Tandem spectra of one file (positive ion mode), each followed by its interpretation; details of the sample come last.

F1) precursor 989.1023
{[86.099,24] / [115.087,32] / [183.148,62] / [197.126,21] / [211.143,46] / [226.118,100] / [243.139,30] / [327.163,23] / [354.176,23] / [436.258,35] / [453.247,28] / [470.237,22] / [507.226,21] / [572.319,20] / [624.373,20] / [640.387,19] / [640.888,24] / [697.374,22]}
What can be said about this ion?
By mass alone: 115.087 C5H11N2O+. Elutes at 321 s.

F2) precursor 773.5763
{[115.074,12] / [117.092,18] (C6H13O2+) / [121.103,11] / [125.001,11] / [157.120,10] / [184.073,100] (C5H15NO4P+) / [233.176,10] / [273.207,10] (C15H29O4+) / [313.199,11] / [334.310,8] (C22H40NO+) / [389.248,12] (C27H33O2+) / [505.339,17] (C25H50N2O6P+) / [629.547,27] / [630.556,31] (C37H77NO4P+) / [631.560,19] / [632.570,13] / [633.581,12] / [679.462,8]}
What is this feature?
A weak lead: PC 34:3, C42H78NO8P, [M+NH4]+. A better scan would help confirm this. Elutes at 578 s.

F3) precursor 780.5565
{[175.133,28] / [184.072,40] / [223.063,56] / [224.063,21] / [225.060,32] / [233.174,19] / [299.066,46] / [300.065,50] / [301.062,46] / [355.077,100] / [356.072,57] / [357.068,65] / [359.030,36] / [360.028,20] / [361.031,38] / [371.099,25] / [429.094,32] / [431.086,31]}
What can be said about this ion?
Tentative composition C44H79NO8P+. A better scan would help confirm this. Elutes at 598 s.

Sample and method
Organism or sample type: Homo sapiens
MS platform: maXis
Run details: extract: methanol-water (4:1); clinical group: healthy; method: positive ESI, C18 RP-UPLC, maXis Impact, 5 uL injection; material: breast milk
Tags: breast milk, GNPS, SEED CMI
MassIVE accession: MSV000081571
